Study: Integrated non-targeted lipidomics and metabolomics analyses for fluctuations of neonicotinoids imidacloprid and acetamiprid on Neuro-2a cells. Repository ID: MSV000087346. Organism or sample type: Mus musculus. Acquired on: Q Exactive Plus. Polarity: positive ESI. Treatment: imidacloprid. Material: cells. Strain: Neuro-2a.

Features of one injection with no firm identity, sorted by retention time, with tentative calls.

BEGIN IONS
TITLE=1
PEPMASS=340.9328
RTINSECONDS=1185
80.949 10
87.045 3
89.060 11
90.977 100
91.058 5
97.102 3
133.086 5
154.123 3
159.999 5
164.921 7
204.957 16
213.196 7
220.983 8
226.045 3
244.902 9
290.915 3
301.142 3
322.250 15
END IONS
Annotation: Likely inorganic or metal-containing ion. This scan alone may not settle the call. (p = 0.78)

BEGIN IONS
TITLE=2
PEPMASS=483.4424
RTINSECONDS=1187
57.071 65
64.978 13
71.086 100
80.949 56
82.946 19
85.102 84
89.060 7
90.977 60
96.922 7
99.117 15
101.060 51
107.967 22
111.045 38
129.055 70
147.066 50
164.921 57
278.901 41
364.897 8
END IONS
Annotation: C30H59O4+; most likely C30H58O4 as [M+H]+. No structure assigned. (p = 0.78).
Annotated peaks: m/z 57.071 C4H9+ | m/z 71.086 C5H11+ | m/z 85.102 C6H13+ | m/z 99.117 C7H15+ | m/z 101.060 C5H9O2+ | m/z 111.045 C6H7O2+ | m/z 129.055 C6H9O3+ | m/z 147.066 C6H11O4+
Possible structures for C30H58O4 [M+H]+ (probability): bis(10-methylundecyl) hexanedioate, CC(C)CCCCCCCCCOC(=O)CCCCC(=O)OCCCCCCCCCC(C)C (18%) | didodecyl hexanedioate, CCCCCCCCCCCCOC(=O)CCCCC(=O)OCCCCCCCCCCCC (11%) | something else (71%)

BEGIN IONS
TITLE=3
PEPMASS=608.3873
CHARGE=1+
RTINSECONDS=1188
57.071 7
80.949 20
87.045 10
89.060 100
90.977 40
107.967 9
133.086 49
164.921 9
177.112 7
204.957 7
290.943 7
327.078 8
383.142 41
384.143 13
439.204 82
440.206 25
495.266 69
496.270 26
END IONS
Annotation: [M+NH4]+ of C26H54O14; best candidate, uncertain: HO-PEG13-OH, OCCOCCOCCOCCOCCOCCOCCOCCOCCOCCOCCOCCOCCO.

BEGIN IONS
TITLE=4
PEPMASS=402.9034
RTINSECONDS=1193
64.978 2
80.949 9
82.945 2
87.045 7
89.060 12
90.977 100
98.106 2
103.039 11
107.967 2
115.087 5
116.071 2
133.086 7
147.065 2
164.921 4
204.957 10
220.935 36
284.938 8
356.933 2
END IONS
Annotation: Likely inorganic or metal-containing ion. (p = 0.80)

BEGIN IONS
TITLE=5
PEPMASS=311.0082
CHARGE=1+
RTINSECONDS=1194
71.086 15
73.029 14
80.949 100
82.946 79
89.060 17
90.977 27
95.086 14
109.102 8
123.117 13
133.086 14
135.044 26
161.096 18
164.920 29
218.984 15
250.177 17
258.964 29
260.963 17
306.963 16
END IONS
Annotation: Small ions: 109.102 C8H13+, 95.086 C7H11+, 89.060 C4H9O2+, 73.029 C3H5O2+, 71.086 C5H11+.

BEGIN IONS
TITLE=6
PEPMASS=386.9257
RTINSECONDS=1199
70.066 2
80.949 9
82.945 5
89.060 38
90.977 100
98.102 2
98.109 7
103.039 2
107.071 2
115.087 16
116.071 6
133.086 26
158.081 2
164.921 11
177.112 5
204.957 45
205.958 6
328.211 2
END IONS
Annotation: Small ions: 116.071 C5H10NO2+, 115.087 C5H11N2O+, 89.060 C4H9O2+.

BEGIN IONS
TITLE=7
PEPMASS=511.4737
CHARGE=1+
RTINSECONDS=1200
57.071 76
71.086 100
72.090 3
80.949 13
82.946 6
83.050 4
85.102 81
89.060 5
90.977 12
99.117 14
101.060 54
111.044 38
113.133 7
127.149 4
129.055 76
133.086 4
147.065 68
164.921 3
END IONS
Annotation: Ion formula C32H63O4+; adduct and structure open. Class: Fatty Acyls. This scan alone may not settle the call. (p = 0.91).
Annotated peaks: m/z 57.071 C4H9+ | m/z 71.086 C5H11+ | m/z 83.050 C5H7O+ | m/z 85.102 C6H13+ | m/z 99.117 C7H15+ | m/z 101.060 C5H9O2+ | m/z 111.044 C6H7O2+ | m/z 113.133 C8H17+ | m/z 127.149 C9H19+ | m/z 129.055 C6H9O3+ | m/z 147.065 C6H11O4+

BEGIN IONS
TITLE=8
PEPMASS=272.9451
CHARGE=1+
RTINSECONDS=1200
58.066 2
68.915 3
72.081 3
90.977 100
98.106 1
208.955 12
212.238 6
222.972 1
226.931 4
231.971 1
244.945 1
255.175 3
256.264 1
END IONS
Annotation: Likely inorganic or metal-containing ion. (p = 0.80)

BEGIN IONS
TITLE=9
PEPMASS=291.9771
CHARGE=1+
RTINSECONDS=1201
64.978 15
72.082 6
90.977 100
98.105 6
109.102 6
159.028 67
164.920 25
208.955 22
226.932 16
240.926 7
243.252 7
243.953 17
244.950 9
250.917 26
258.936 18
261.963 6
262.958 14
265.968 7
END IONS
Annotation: Likely inorganic or metal-containing ion. (p = 0.80)

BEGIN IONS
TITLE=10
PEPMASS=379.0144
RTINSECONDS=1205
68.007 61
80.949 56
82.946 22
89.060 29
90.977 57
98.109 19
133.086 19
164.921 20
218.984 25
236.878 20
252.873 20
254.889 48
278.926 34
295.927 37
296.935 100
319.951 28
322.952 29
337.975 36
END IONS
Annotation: Likely inorganic or metal-containing ion. (p = 0.80)

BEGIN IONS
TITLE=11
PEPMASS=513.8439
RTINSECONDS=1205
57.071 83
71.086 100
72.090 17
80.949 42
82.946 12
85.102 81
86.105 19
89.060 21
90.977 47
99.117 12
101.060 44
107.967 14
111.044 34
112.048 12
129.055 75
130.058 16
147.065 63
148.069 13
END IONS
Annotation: Small ions: 101.060 C5H9O2+, 99.117 C7H15+, 89.060 C4H9O2+, 85.102 C6H13+, 71.086 C5H11+, 57.071 C4H9+.

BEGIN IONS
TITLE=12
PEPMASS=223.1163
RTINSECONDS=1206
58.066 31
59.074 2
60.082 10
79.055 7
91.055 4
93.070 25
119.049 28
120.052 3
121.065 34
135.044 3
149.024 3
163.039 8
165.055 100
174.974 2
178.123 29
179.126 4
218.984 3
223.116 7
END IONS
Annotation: Tentative composition C12H16NO3+. The selected precursor is its M+1 isotope peak. (p = 0.67)

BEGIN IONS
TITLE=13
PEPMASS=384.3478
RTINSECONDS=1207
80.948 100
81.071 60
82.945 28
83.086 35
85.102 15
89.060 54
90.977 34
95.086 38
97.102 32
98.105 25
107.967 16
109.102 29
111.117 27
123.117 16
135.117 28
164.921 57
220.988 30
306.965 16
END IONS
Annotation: Small ions: 135.117 C10H15+, 111.117 C8H15+, 109.102 C8H13+, 97.102 C7H13+, 95.086 C7H11+, 89.060 C4H9O2+, 85.102 C6H13+, 83.086 C6H11+, 81.071 C6H9+.

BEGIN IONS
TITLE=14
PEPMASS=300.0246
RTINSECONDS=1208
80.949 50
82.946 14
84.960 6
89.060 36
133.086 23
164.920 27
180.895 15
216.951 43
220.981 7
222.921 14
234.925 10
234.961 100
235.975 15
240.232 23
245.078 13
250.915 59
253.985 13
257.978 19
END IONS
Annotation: Likely inorganic or metal-containing ion. (p = 0.80)

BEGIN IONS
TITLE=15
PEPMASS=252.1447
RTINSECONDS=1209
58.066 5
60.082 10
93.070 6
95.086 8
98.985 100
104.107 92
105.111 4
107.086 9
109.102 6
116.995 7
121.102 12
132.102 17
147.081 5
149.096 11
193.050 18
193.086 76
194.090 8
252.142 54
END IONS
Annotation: Small ions: 104.107 C5H14NO+, 60.082 C3H10N+.

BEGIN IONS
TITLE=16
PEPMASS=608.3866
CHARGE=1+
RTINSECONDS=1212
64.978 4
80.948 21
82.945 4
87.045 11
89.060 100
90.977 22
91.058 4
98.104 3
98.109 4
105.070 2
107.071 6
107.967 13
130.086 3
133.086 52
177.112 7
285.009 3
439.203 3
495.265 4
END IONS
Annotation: [M+NH4]+ of C26H54O14; best candidate, uncertain: HO-PEG13-OH, OCCOCCOCCOCCOCCOCCOCCOCCOCCOCCOCCOCCOCCO. (p = 0.57).
Annotated peaks: m/z 87.045 C4H7O2+ | m/z 89.060 C4H9O2+ | m/z 107.071 C4H11O3+ | m/z 133.086 C6H13O3+ | m/z 177.112 C8H17O4+
Possible structures for C26H54O14 [M+NH4]+ (probability): HO-PEG13-OH, OCCOCCOCCOCCOCCOCCOCCOCCOCCOCCOCCOCCOCCO (57%) | something else (43%)

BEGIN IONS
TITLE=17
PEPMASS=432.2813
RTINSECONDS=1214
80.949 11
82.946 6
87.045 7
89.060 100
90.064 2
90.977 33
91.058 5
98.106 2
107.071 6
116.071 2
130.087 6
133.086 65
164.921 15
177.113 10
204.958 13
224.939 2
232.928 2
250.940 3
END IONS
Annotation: Likely Nonaethylene glycol, OCCOCCOCCOCCOCCOCCOCCOCCOCCO or a close isomer (C18H38O10, [M+NH4]+). Class: Organooxygen compounds. (p = 0.82).
Annotated peaks: m/z 87.045 C4H7O2+ | m/z 89.060 C4H9O2+ | m/z 107.071 C4H11O3+ | m/z 133.086 C6H13O3+ | m/z 177.113 C8H17O4+
Possible structures for C18H38O10 [M+NH4]+ (probability): Nonaethylene glycol, OCCOCCOCCOCCOCCOCCOCCOCCOCCO (41%) | something else (59%)

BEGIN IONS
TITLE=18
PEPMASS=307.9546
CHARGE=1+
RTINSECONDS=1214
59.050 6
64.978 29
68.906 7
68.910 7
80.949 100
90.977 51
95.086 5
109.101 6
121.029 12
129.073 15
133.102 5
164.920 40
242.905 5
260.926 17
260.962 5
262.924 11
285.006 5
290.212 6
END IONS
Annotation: Likely inorganic or metal-containing ion. (p = 0.80)

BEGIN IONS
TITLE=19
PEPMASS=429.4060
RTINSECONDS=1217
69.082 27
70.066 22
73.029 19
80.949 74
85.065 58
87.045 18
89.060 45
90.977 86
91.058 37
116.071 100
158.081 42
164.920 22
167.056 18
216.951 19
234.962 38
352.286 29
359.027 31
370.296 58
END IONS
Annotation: Small ions: 116.071 C5H10NO2+, 89.060 C4H9O2+, 87.045 C4H7O2+, 85.065 C5H9O+, 73.029 C3H5O2+, 70.066 C4H8N+.

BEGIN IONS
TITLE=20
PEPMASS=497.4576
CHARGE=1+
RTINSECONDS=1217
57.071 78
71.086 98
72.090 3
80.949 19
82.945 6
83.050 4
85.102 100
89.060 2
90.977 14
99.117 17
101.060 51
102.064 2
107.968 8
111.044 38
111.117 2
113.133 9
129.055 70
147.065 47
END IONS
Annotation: Tentative formulas, best first: C31H61O4+, score 0.76. The first would be C31H60O4 as [M+H]+. Under C31H61O4+: fragments: 147.065 C6H11O4+, 129.055 C6H9O3+, 113.133 C8H17+, 111.044 C6H7O2+, 101.060 C5H9O2+, 99.117 C7H15+, 85.102 C6H13+, 83.050 C5H7O+, 71.086 C5H11+, 57.071 C4H9+.

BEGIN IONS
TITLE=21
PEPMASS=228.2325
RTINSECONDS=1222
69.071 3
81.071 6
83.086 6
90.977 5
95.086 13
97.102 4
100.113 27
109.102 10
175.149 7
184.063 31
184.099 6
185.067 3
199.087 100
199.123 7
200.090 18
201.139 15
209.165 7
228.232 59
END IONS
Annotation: Tentative composition C14H30NO+. This spectrum alone may not be enough to confirm it. Some main peaks are unassigned, so the spectrum may be mixed.

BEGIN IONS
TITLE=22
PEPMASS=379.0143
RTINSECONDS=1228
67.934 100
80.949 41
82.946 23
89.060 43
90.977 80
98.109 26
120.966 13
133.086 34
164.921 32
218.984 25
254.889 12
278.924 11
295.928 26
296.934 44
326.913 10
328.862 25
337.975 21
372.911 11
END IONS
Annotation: Likely inorganic or metal-containing ion. (p = 0.65)

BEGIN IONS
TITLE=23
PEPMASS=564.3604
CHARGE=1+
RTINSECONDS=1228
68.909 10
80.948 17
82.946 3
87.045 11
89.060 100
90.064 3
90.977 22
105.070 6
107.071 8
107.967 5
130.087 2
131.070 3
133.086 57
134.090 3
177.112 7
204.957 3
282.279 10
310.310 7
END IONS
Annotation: Likely dodecaethylene glycol, OCCOCCOCCOCCOCCOCCOCCOCCOCCOCCOCCOCCO or a close isomer (C24H50O13, [M+NH4]+). Class: Organooxygen compounds. (p = 0.81).
Annotated peaks: m/z 87.045 C4H7O2+ | m/z 89.060 C4H9O2+ | m/z 105.070 C8H9+ | m/z 107.071 C4H11O3+ | m/z 133.086 C6H13O3+ | m/z 177.112 C8H17O4+ | m/z 310.310 C20H40NO+
Possible structures for C24H50O13 [M+NH4]+ (probability): dodecaethylene glycol, OCCOCCOCCOCCOCCOCCOCCOCCOCCOCCOCCOCCO (45%) | something else (55%)

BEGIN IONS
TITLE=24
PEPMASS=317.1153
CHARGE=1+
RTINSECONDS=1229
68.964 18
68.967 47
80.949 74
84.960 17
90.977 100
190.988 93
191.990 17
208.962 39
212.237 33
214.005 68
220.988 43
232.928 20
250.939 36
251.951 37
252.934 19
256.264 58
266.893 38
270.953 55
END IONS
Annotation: Unknown.

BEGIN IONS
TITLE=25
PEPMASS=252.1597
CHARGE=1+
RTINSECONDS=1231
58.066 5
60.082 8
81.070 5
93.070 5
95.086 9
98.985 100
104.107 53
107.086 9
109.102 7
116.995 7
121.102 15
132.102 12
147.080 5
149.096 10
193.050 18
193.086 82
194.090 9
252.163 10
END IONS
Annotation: Neutral losses: C3H9N to 193.086. Small ions: 121.102 C9H13+, 109.102 C8H13+, 107.086 C8H11+, 104.107 C5H14NO+, 95.086 C7H11+, 93.070 C7H9+, 81.070 C6H9+, 60.082 C3H10N+.
